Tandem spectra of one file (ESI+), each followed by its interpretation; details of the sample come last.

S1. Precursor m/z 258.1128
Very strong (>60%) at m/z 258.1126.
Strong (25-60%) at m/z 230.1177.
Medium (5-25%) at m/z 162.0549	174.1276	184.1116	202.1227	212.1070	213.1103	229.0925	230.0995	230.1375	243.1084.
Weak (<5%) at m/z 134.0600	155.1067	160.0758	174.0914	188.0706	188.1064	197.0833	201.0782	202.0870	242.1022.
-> Tentative composition C15H16NO3+. A better scan would help confirm this. RT 7.4 min.
Ranked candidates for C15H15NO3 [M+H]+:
COc1cc2c3c(c1)C(C)=CC(C)(C)N3C(=O)C2=O, p=15%
3-(3-formyl-2,5-dimethylpyrrol-1-yl)-4-methylbenzoic acid, Cc1ccc(C(=O)O)cc1-n1c(C)cc(C=O)c1C, p=5%
COc1ccc2c3c1C(=O)C(=O)N3C(C)(C)C=C2C, p=4%
none of these, p=76%
Peaks:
134.0600 C8H8NO+
160.0758 C10H10NO+
162.0549 C9H8NO2+
174.0914 C11H12NO+
174.1276 C12H16N+
184.1116 C13H14N+
188.0706 C11H10NO2+
188.1064 C12H14NO+
202.0870 C12H12NO2+
202.1227 C13H16NO+
212.1070 C14H14NO+
230.1177 C14H16NO2+
258.1126 precursor

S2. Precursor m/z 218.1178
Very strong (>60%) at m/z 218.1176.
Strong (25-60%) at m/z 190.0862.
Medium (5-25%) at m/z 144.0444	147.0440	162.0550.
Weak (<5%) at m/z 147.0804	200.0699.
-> C13H16NO2+; most likely C13H15NO2 as [M+H]+. No structure assigned. RT 7.4 min.
Ranked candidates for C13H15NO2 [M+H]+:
2,4-diethoxyquinoline, CCOc1cc(OCC)c2ccccc2n1, p=22%
none of these, p=78%
Peaks:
144.0444 C9H6NO+
147.0440 C9H7O2+
147.0804 C10H11O+
162.0550 C9H8NO2+
190.0862 C11H12NO2+
218.1176 precursor

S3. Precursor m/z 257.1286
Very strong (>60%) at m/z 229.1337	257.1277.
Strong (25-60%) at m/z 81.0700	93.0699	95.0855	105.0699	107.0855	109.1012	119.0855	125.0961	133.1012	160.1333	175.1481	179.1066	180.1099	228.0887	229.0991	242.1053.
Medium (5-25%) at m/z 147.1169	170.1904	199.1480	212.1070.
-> Ion formula C15H17N2O2+; adduct and structure open. A better scan would help confirm this. RT 7.4 min.
Peaks:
81.0700 C6H9+
93.0699 C7H9+
95.0855 C7H11+
105.0699 C8H9+
107.0855 C8H11+
109.1012 C8H13+
119.0855 C9H11+
125.0961 C8H13O+
147.1169 C11H15+
179.1066 C11H15O2+
212.1070 C14H14NO+
228.0887 C13H12N2O2+•
229.1337 C14H17N2O+
242.1053 C14H14N2O2+•
257.1277 precursor

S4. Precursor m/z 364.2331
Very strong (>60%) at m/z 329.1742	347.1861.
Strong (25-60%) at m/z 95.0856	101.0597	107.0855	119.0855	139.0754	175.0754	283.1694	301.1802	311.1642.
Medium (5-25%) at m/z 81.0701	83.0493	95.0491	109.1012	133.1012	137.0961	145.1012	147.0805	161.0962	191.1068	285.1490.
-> Fragments with one fitting formula: 139.0754 C8H11O2+, 137.0961 C9H13O+, 119.0855 C9H11+, 109.1012 C8H13+, 107.0855 C8H11+, 101.0597 C5H9O2+, 95.0856 C7H11+, 95.0491 C6H7O+, 83.0493 C5H7O+, 81.0701 C6H9+. Formula: undetermined. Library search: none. RT 7.4 min.

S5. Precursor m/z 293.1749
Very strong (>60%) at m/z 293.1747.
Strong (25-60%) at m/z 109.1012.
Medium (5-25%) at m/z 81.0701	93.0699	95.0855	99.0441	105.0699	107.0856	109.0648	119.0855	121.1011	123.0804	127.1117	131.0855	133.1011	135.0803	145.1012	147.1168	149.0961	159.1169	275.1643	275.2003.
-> Ion formula C17H25O4+; adduct and structure open. A better scan would help confirm this. RT 7.4 min.
Peaks:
81.0701 C6H9+
93.0699 C7H9+
95.0855 C7H11+
99.0441 C5H7O2+
105.0699 C8H9+
107.0856 C8H11+
109.0648 C7H9O+
109.1012 C8H13+
119.0855 C9H11+
127.1117 C8H15O+
131.0855 C10H11+
147.1168 C11H15+
149.0961 C10H13O+
159.1169 C12H15+
275.1643 C17H23O3+
293.1747 precursor

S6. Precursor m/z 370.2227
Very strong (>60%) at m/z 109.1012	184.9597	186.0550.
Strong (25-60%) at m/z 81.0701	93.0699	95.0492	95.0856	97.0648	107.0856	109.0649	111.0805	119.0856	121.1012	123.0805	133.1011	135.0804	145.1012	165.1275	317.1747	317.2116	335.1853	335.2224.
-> Tentative composition C19H32NO6+. RT 7.4 min.
Peaks:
81.0701 C6H9+
93.0699 C7H9+
95.0492 C6H7O+
95.0856 C7H11+
97.0648 C6H9O+
107.0856 C8H11+
109.0649 C7H9O+
109.1012 C8H13+
111.0805 C7H11O+
119.0856 C9H11+
165.1275 C11H17O+
186.0550 C11H8NO2+
317.1747 C19H25O4+
335.1853 C19H27O5+

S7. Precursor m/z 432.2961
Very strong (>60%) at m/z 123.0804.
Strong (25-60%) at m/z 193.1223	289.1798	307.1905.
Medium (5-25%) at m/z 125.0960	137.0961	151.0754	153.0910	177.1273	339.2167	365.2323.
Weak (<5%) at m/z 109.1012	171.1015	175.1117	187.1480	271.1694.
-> C22H42NO7+; most likely C22H38O7 as [M+NH4]+. No structure assigned. RT 7.4 min.
Ranked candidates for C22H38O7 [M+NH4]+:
CCC1OC(=O)C(C)C(=O)C(C)CC(C)(OC)CC(C)C(=O)C(C)C(O)C1(C)O, p=11%
COC1C(C)CC2(CO2)C(=O)C(C)C(O)C(C)C(C)OC(=O)C(C)C(OC)C1C, p=5%
CCC1OC(=O)C(C)C(O)C(C)C2OC3(OC1(C)C(O)C3C)C(C)CC2(C)OC, p=4%
none of these, p=80%
Peaks:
109.1012 C8H13+
125.0960 C8H13O+
137.0961 C9H13O+
151.0754 C9H11O2+
153.0910 C9H13O2+
171.1015 C9H15O3+
175.1117 C12H15O+
177.1273 C12H17O+
187.1480 C14H19+
193.1223 C12H17O2+
339.2167 C19H31O5+
365.2323 C21H33O5+

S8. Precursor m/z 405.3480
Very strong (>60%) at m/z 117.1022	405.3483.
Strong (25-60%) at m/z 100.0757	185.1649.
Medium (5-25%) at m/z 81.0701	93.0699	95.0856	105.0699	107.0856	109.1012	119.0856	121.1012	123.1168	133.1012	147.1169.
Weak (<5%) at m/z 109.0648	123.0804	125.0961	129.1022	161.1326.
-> Tentative composition C25H45N2O2+. RT 7.5 min.
Peaks:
81.0701 C6H9+
93.0699 C7H9+
95.0856 C7H11+
100.0757 C5H10NO+
105.0699 C8H9+
107.0856 C8H11+
109.0648 C7H9O+
109.1012 C8H13+
117.1022 C5H13N2O+
119.0856 C9H11+
123.1168 C9H15+
125.0961 C8H13O+
129.1022 C6H13N2O+
147.1169 C11H15+
161.1326 C12H17+
185.1649 C10H21N2O+
405.3483 precursor

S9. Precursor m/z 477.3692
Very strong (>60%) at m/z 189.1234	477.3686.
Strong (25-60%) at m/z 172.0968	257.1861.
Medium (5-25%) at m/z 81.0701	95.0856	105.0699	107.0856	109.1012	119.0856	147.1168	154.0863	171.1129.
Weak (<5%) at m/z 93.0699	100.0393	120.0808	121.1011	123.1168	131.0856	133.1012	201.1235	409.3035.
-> C28H49N2O4+; most likely C28H48N2O4 as [M+H]+. No structure assigned. RT 7.5 min.
Peaks:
81.0701 C6H9+
93.0699 C7H9+
95.0856 C7H11+
100.0393 C4H6NO2+
105.0699 C8H9+
107.0856 C8H11+
109.1012 C8H13+
119.0856 C9H11+
120.0808 C8H10N+
123.1168 C9H15+
131.0856 C10H11+
147.1168 C11H15+
154.0863 C8H12NO2+
171.1129 C8H15N2O2+
172.0968 C8H14NO3+
189.1234 C8H17N2O3+
201.1235 C9H17N2O3+
257.1861 C13H25N2O3+
477.3686 precursor

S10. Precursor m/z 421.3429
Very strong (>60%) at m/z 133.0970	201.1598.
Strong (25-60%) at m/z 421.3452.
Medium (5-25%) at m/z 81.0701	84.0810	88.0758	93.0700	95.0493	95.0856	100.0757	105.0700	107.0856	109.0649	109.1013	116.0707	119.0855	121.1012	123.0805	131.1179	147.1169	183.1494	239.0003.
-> Tentative formulas, best first: C25H45N2O3+ 0.83. Top candidate: [M+H]+ of C25H44N2O3. Assuming C25H45N2O3+: fragments: 201.1598 C10H21N2O2+, 183.1494 C10H19N2O+, 147.1169 C11H15+, 131.1179 C6H15N2O+, 119.0855 C9H11+, 116.0707 C5H10NO2+, 109.1013 C8H13+, 109.0649 C7H9O+, 107.0856 C8H11+, 105.0700 C8H9+, 100.0757 C5H10NO+, 95.0856 C7H11+, 95.0493 C6H7O+, 93.0700 C7H9+, 88.0758 C4H10NO+, 84.0810 C5H10N+, 81.0701 C6H9+. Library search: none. RT 7.5 min.

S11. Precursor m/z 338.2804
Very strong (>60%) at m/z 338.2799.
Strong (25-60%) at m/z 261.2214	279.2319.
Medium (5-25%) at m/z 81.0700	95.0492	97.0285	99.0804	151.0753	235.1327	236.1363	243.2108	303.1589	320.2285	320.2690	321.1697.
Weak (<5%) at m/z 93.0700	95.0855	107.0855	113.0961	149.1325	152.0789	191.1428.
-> Losses from the precursor: H2O to 320.2690. Fragments with one fitting formula: 149.1325 C11H17+, 113.0961 C7H13O+, 107.0855 C8H11+, 99.0804 C6H11O+, 97.0285 C5H5O2+, 95.0855 C7H11+, 95.0492 C6H7O+, 93.0700 C7H9+, 81.0700 C6H9+. Formula: undetermined. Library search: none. RT 7.5 min.

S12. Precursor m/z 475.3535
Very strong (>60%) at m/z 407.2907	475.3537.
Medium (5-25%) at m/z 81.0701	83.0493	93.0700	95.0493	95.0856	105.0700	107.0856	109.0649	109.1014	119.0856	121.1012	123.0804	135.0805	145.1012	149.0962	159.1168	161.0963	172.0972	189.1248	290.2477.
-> Losses from the precursor: C5H8 to 407.2907. Tentative formulas, best first: C28H47N2O4+ 0.85. Top candidate: [M+H]+ of C28H46N2O4. Assuming C28H47N2O4+: fragment formulas: 407.2907 C23H39N2O4+, 290.2477 C19H32NO+, 172.0972 C8H14NO3+, 161.0963 C11H13O+, 159.1168 C12H15+, 149.0962 C10H13O+, 119.0856 C9H11+, 109.1014 C8H13+, 109.0649 C7H9O+, 107.0856 C8H11+, 105.0700 C8H9+, 95.0856 C7H11+, 95.0493 C6H7O+, 93.0700 C7H9+, 83.0493 C5H7O+, 81.0701 C6H9+. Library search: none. RT 7.5 min.

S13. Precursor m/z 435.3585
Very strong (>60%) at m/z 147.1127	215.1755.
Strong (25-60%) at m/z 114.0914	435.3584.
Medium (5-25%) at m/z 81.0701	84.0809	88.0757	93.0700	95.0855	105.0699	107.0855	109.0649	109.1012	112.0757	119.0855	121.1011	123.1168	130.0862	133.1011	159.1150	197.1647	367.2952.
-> C26H47N2O3+; most likely C26H46N2O3 as [M+H]+. No structure assigned. Likely class: Prenol lipids. RT 7.6 min.
Peaks:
81.0701 C6H9+
84.0809 C5H10N+
88.0757 C4H10NO+
93.0700 C7H9+
95.0855 C7H11+
105.0699 C8H9+
107.0855 C8H11+
109.0649 C7H9O+
109.1012 C8H13+
112.0757 C6H10NO+
114.0914 C6H12NO+
119.0855 C9H11+
123.1168 C9H15+
130.0862 C6H12NO2+
147.1127 C6H15N2O2+
197.1647 C11H21N2O+
215.1755 C11H23N2O2+
367.2952 C21H39N2O3+
435.3584 precursor

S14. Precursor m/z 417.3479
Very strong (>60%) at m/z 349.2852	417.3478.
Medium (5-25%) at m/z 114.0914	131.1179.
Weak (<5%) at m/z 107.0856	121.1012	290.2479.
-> Tentative composition C26H45N2O2+. RT 7.6 min.
Peaks:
107.0856 C8H11+
114.0914 C6H12NO+
131.1179 C6H15N2O+
290.2479 C19H32NO+
349.2852 C21H37N2O2+
417.3478 precursor

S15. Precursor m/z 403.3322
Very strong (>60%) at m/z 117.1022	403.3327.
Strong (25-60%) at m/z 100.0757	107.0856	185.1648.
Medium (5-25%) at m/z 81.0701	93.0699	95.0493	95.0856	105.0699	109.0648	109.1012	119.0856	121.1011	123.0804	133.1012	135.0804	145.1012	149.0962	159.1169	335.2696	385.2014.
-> Losses from the precursor: C5H8 to 335.2696. Tentative formulas, best first: C25H43N2O2+ 0.78. Top candidate: [M+H]+ of C25H42N2O2. Assuming C25H43N2O2+: peaks explained: 335.2696 C20H35N2O2+, 185.1648 C10H21N2O+, 159.1169 C12H15+, 149.0962 C10H13O+, 119.0856 C9H11+, 117.1022 C5H13N2O+, 109.1012 C8H13+, 109.0648 C7H9O+, 107.0856 C8H11+, 105.0699 C8H9+, 100.0757 C5H10NO+, 95.0856 C7H11+, 95.0493 C6H7O+, 93.0699 C7H9+, 81.0701 C6H9+. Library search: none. RT 7.6 min.

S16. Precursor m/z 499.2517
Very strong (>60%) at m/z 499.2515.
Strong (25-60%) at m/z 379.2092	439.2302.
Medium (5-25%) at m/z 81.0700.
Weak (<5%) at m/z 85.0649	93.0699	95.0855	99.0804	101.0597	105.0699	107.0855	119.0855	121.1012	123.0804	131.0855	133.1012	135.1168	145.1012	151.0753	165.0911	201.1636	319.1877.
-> C23H40NaO10+; most likely C23H40O10 as [M+Na]+. No structure assigned. This ion alone may not settle the call. RT 7.6 min.
Peaks:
81.0700 C6H9+
85.0649 C5H9O+
93.0699 C7H9+
95.0855 C7H11+
99.0804 C6H11O+
101.0597 C5H9O2+
105.0699 C8H9+
107.0855 C8H11+
119.0855 C9H11+
131.0855 C10H11+
135.1168 C10H15+
151.0753 C9H11O2+
165.0911 C10H13O2+
201.1636 C15H21+
319.1877 C17H28NaO4+
379.2092 C19H32NaO6+
439.2302 C21H36NaO8+
499.2515 precursor

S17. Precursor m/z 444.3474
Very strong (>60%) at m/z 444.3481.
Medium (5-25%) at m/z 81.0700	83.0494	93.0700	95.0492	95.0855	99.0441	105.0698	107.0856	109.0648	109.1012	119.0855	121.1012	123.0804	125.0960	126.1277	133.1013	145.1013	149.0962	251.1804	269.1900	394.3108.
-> C28H46NO3+; most likely C28H45NO3 as [M+H]+. No structure assigned. Likely class: Steroids and steroid derivatives. RT 7.7 min.
Peaks:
81.0700 C6H9+
83.0494 C5H7O+
93.0700 C7H9+
95.0492 C6H7O+
95.0855 C7H11+
99.0441 C5H7O2+
105.0698 C8H9+
107.0856 C8H11+
109.0648 C7H9O+
109.1012 C8H13+
119.0855 C9H11+
125.0960 C8H13O+
126.1277 C8H16N+
149.0962 C10H13O+
269.1900 C19H25O+
394.3108 C27H40NO+
444.3481 precursor

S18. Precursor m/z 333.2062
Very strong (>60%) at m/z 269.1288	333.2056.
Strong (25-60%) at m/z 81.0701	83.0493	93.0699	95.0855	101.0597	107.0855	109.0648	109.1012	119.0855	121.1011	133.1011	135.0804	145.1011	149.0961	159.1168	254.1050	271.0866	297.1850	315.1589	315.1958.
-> Ion formula C20H29O4+; adduct and structure open. RT 7.8 min.
Peaks:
81.0701 C6H9+
83.0493 C5H7O+
93.0699 C7H9+
95.0855 C7H11+
101.0597 C5H9O2+
107.0855 C8H11+
109.0648 C7H9O+
109.1012 C8H13+
119.0855 C9H11+
149.0961 C10H13O+
159.1168 C12H15+
297.1850 C20H25O2+
315.1958 C20H27O3+
333.2056 precursor

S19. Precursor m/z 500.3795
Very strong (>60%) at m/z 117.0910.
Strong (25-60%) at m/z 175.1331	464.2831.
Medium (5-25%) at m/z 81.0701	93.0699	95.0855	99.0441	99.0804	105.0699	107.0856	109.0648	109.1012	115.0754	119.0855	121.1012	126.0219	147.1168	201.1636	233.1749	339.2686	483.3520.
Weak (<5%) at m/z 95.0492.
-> [M+NH4]+ of C24H50O9; probably PPG (8), CC(O)COC(C)COC(C)COC(C)COC(C)COC(C)COC(C)COC(C)CO or a near isomer. Likely class: Organooxygen compounds. RT 7.8 min.
Ranked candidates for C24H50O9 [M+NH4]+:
PPG (8), CC(O)COC(C)COC(C)COC(C)COC(C)COC(C)COC(C)COC(C)CO, p=21%
none of these, p=79%
Peaks:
81.0701 C6H9+
93.0699 C7H9+
95.0492 C6H7O+
95.0855 C7H11+
99.0441 C5H7O2+
99.0804 C6H11O+
105.0699 C8H9+
107.0856 C8H11+
109.0648 C7H9O+
109.1012 C8H13+
115.0754 C6H11O2+
117.0910 C6H13O2+
119.0855 C9H11+
147.1168 C11H15+
175.1331 C9H19O3+
201.1636 C15H21+
233.1749 C12H25O4+
483.3520 C24H51O9+

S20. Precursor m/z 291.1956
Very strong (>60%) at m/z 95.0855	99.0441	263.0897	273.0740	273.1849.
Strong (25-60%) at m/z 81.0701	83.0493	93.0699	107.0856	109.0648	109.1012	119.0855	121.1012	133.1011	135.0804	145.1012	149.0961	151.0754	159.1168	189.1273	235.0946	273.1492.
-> Ion formula C18H27O3+; adduct and structure open. RT 7.8 min.
Peaks:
81.0701 C6H9+
83.0493 C5H7O+
93.0699 C7H9+
95.0855 C7H11+
99.0441 C5H7O2+
107.0856 C8H11+
109.0648 C7H9O+
109.1012 C8H13+
119.0855 C9H11+
149.0961 C10H13O+
151.0754 C9H11O2+
159.1168 C12H15+
189.1273 C13H17O+
273.1849 C18H25O2+

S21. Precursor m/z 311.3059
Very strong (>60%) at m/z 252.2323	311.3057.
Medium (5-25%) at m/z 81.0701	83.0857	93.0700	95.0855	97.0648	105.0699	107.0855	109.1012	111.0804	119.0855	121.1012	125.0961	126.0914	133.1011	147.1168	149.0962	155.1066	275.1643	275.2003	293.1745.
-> Tentative composition C19H39N2O+. RT 8.0 min.
Peaks:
81.0701 C6H9+
83.0857 C6H11+
93.0700 C7H9+
95.0855 C7H11+
97.0648 C6H9O+
105.0699 C8H9+
107.0855 C8H11+
109.1012 C8H13+
111.0804 C7H11O+
119.0855 C9H11+
125.0961 C8H13O+
126.0914 C7H12NO+
147.1168 C11H15+
149.0962 C10H13O+
252.2323 C16H30NO+
311.3057 precursor

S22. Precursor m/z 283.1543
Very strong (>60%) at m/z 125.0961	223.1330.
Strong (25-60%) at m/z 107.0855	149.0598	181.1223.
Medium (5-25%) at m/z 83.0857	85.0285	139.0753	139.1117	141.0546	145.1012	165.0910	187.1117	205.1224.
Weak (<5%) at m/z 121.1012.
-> C15H23O5+; most likely C15H22O5 as [M+H]+. No structure assigned. RT 8.0 min.
Peaks:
83.0857 C6H11+
85.0285 C4H5O2+
107.0855 C8H11+
125.0961 C8H13O+
139.0753 C8H11O2+
139.1117 C9H15O+
141.0546 C7H9O3+
149.0598 C9H9O2+
165.0910 C10H13O2+
181.1223 C11H17O2+
187.1117 C13H15O+
205.1224 C13H17O2+
223.1330 C13H19O3+

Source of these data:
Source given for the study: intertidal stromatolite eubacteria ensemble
Instrument: Q Exactive
Material: pool water (dissolved organic matter)
Site: S7
Method: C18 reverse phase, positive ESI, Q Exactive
Setting: stromatolite barrage pool
Study: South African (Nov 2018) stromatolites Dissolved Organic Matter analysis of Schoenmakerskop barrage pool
